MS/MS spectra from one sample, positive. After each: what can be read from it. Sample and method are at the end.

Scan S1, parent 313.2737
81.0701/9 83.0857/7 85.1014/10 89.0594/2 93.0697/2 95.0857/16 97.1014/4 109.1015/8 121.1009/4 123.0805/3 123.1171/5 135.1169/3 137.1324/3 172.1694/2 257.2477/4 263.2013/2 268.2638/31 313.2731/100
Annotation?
Composition C19H37O3+; not identified further. Observed at 9.5 min.
Peak formulas, by exact mass: m/z 313.2731 precursor; m/z 257.2477 C16H33O2+ (C3H4O lost); m/z 137.1324 C10H17+; m/z 135.1169 C10H15+; m/z 123.1171 C9H15+; m/z 123.0805 C8H11O+; m/z 121.1009 C9H13+; m/z 109.1015 C8H13+; m/z 97.1014 C7H13+; m/z 95.0857 C7H11+; m/z 93.0697 C7H9+; m/z 85.1014 C6H13+; m/z 83.0857 C6H11+; m/z 81.0701 C6H9+

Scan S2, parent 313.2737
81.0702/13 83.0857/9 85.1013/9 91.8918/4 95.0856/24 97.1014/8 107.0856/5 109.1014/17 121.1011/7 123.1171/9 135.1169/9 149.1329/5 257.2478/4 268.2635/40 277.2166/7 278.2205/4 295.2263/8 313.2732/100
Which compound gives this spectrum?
Composition C19H37O3+; not identified further. Likely class: Fatty Acyls. Observed at 9.5 min.
Peak formulas, by exact mass: m/z 313.2732 precursor; m/z 257.2478 C16H33O2+ (C3H4O lost); m/z 149.1329 C11H17+; m/z 135.1169 C10H15+; m/z 123.1171 C9H15+; m/z 121.1011 C9H13+; m/z 109.1014 C8H13+; m/z 107.0856 C8H11+; m/z 97.1014 C7H13+; m/z 95.0856 C7H11+; m/z 85.1013 C6H13+; m/z 83.0857 C6H11+; m/z 81.0702 C6H9+

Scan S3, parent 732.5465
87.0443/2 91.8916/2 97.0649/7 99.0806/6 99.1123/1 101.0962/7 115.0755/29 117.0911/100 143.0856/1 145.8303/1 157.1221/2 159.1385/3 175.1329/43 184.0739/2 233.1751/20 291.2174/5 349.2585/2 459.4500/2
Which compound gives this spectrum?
Likely PPG (12), CC(O)COC(C)COC(C)COC(C)COC(C)COC(C)COC(C)COC(C)COC(C)COC(C)COC(C)COC(C)CO (C36H74O13, [M+NH4]+). Likely class: Organooxygen compounds. Observed at 9.8 min.
Peak formulas, by exact mass: m/z 291.2174 C15H31O5+; m/z 233.1751 C12H25O4+; m/z 175.1329 C9H19O3+; m/z 117.0911 C6H13O2+; m/z 115.0755 C6H11O2+; m/z 101.0962 C6H13O+; m/z 99.0806 C6H11O+; m/z 97.0649 C6H9O+
Candidates for C36H74O13 [M+NH4]+, with the chance of each: 0.89 PPG (12), CC(O)COC(C)COC(C)COC(C)COC(C)COC(C)COC(C)COC(C)COC(C)COC(C)COC(C)COC(C)CO; 0.11 none of these

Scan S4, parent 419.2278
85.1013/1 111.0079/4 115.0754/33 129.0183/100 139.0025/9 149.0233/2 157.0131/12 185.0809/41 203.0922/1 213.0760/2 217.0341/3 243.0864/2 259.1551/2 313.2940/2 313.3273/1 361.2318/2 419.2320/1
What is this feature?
[M+H]+ of C20H34O9; a weak lead is CCCCOC(=O)COC(=O)CC(O)(CC(=O)OCCCC)C(=O)OCCCC or something close to it. Likely class: Carboxylic acids and derivatives. Observed at 9.8 min.
Peak formulas, by exact mass: m/z 419.2320 precursor; m/z 185.0809 C9H13O4+; m/z 157.0131 C6H5O5+; m/z 129.0183 C5H5O4+; m/z 115.0754 C6H11O2+; m/z 111.0079 C5H3O3+

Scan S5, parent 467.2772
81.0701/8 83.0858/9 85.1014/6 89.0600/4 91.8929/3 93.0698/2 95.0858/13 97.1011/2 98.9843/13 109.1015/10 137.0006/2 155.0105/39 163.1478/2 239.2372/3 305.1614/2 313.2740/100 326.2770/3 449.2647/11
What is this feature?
Tentative composition C22H44O8P+. Observed at 9.8 min.
Peak formulas, by exact mass: m/z 313.2740 C19H37O3+; m/z 155.0105 C3H8O5P+; m/z 109.1015 C8H13+; m/z 98.9843 H4O4P+; m/z 95.0858 C7H11+; m/z 85.1014 C6H13+; m/z 83.0858 C6H11+; m/z 81.0701 C6H9+

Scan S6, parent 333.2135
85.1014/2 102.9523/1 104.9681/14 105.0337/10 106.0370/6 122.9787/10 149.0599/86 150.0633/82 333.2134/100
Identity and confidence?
Formula candidates: C14H29N4O5+, score 0.58. The first would be C14H28N4O5 as [M+H]+. Under C14H29N4O5+: fragment formulas: 149.0599 C9H9O2+, 105.0337 C7H5O+. Observed at 9.9 min.

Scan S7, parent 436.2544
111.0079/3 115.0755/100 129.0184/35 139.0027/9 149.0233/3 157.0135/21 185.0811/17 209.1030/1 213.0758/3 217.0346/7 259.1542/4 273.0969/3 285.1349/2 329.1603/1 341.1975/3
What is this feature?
[M+NH4]+ of C20H34O9; a weak lead is CCCCOC(=O)COC(=O)CC(O)(CC(=O)OCCCC)C(=O)OCCCC or something close to it. Likely class: Carboxylic acids and derivatives. Observed at 9.9 min.
Peak formulas, by exact mass: m/z 217.0346 C8H9O7+; m/z 185.0811 C9H13O4+; m/z 157.0135 C6H5O5+; m/z 129.0184 C5H5O4+; m/z 115.0755 C6H11O2+

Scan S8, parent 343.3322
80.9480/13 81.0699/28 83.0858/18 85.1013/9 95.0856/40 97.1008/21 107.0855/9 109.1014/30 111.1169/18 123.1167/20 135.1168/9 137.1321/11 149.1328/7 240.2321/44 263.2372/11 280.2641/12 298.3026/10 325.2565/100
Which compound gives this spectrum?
Fragments with one fitting formula: 137.1321 C10H17+, 135.1168 C10H15+, 123.1167 C9H15+, 111.1169 C8H15+, 109.1014 C8H13+, 107.0855 C8H11+, 97.1008 C7H13+, 95.0856 C7H11+, 85.1013 C6H13+, 83.0858 C6H11+, 81.0699 C6H9+. Observed at 9.9 min.

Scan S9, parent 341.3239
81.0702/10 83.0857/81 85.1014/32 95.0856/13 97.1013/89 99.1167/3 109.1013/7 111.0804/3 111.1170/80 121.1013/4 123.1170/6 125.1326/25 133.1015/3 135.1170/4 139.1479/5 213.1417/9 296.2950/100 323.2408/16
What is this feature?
Likely formula C22H44S ([M+H]+, ion C22H45S+). Observed at 9.9 min.
Peak formulas, by exact mass: m/z 139.1479 C10H19+; m/z 125.1326 C9H17+; m/z 123.1170 C9H15+; m/z 111.1170 C8H15+; m/z 109.1013 C8H13+; m/z 97.1013 C7H13+; m/z 95.0856 C7H11+; m/z 85.1014 C6H13+; m/z 83.0857 C6H11+; m/z 81.0702 C6H9+

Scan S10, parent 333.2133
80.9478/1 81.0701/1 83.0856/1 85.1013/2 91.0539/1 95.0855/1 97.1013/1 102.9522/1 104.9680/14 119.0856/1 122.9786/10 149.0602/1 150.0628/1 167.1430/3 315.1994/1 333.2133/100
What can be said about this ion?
Fragments with one fitting formula: 167.1430 C11H19O+, 85.1013 C6H13+, 83.0856 C6H11+. Observed at 10.0 min.

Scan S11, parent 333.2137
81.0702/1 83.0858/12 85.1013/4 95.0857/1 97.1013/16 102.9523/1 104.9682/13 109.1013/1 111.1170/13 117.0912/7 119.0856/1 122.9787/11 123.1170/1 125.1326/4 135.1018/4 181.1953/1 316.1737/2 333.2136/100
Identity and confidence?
Fragments with one fitting formula: 135.1018 C6H15O3+, 125.1326 C9H17+, 123.1170 C9H15+, 119.0856 C9H11+, 117.0912 C6H13O2+, 111.1170 C8H15+, 109.1013 C8H13+, 97.1013 C7H13+, 95.0857 C7H11+, 85.1013 C6H13+, 83.0858 C6H11+, 81.0702 C6H9+. Observed at 10.1 min.

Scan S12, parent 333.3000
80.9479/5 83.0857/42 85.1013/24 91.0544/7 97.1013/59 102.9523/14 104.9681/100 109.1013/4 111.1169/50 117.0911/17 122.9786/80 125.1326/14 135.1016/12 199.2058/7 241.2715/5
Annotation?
Likely formula C19H40O4 ([M+H]+, ion C19H41O4+). Observed at 10.2 min.
Peak formulas, by exact mass: m/z 199.2058 C13H27O+; m/z 135.1016 C6H15O3+; m/z 125.1326 C9H17+; m/z 117.0911 C6H13O2+; m/z 111.1169 C8H15+; m/z 109.1013 C8H13+; m/z 97.1013 C7H13+; m/z 91.0544 C7H7+; m/z 85.1013 C6H13+; m/z 83.0857 C6H11+

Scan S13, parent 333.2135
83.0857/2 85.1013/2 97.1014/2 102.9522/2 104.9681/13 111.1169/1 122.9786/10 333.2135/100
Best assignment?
Fragments with one fitting formula: 111.1169 C8H15+, 97.1014 C7H13+, 85.1013 C6H13+, 83.0857 C6H11+. Observed at 10.3 min.

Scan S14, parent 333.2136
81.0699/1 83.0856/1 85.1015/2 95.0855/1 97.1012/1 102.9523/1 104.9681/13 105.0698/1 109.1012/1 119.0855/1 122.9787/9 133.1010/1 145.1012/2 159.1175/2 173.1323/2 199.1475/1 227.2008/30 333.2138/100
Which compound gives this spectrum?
Fragments with one fitting formula: 85.1015 C6H13+. Observed at 10.5 min.

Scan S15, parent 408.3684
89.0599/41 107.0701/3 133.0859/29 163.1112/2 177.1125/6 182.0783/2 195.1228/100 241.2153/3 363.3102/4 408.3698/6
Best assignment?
Likely formula C22H46O5 ([M+NH4]+, ion C22H50NO5+). Likely class: Organooxygen compounds. Observed at 10.7 min.
Peak formulas, by exact mass: m/z 408.3698 precursor; m/z 363.3102 C20H43O5+ (C2H7N lost); m/z 195.1228 C8H19O5+
Candidates for C22H46O5 [M+NH4]+, with the chance of each: 0.30 2-[2-[2-(2-tetradecoxyethoxy)ethoxy]ethoxy]ethanol, CCCCCCCCCCCCCCOCCOCCOCCOCCO; 0.03 CCCCCCCCCCCCC(C)OCCOCCOCCOCCO (in silico); 0.67 none of these

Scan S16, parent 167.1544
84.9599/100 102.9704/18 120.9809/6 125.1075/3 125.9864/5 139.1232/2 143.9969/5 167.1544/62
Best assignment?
Tentative composition C10H19N2+. The call may need more than this one scan. Some main peaks are unassigned, so the spectrum may be mixed. Observed at 13.1 min.

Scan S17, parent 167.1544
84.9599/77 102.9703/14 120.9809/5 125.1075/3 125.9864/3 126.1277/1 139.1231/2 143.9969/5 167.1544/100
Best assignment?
Tentative composition C10H19N2+. The call may need more than this one scan. Observed at 13.2 min.

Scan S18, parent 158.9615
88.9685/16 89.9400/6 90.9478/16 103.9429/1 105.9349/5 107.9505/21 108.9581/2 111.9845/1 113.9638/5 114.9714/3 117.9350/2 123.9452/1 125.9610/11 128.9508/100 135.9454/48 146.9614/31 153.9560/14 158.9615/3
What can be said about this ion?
Likely inorganic or metal-containing ion. Observed at 13.3 min.

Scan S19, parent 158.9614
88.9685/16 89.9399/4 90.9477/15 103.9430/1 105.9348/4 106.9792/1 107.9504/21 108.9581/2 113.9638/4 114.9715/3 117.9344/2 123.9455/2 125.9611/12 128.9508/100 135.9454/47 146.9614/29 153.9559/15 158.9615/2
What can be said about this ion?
Likely inorganic or metal-containing ion. Observed at 13.5 min.

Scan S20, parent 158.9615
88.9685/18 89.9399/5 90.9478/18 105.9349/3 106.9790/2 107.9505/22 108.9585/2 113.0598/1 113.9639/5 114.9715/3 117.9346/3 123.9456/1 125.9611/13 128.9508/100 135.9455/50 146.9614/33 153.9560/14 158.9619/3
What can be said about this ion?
Likely inorganic or metal-containing ion. Observed at 13.6 min.

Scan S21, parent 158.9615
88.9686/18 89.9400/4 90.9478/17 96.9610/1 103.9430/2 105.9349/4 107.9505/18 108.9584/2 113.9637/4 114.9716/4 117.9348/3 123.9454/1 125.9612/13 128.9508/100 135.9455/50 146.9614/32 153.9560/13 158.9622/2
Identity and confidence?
Likely inorganic or metal-containing ion. Observed at 13.7 min.

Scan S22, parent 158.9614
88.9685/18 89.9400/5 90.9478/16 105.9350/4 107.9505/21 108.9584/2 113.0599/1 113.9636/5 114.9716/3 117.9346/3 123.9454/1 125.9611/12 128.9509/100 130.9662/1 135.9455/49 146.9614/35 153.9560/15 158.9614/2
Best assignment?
Likely inorganic or metal-containing ion. Observed at 13.8 min.

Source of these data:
Source given for the study: Ocean Environmental Samples
Mass spectrometer: Q Exactive
Sample: method: Q Exactive
Dataset: 220420 EcoHABMBARI0421 EnvMetabOrbi
MassIVE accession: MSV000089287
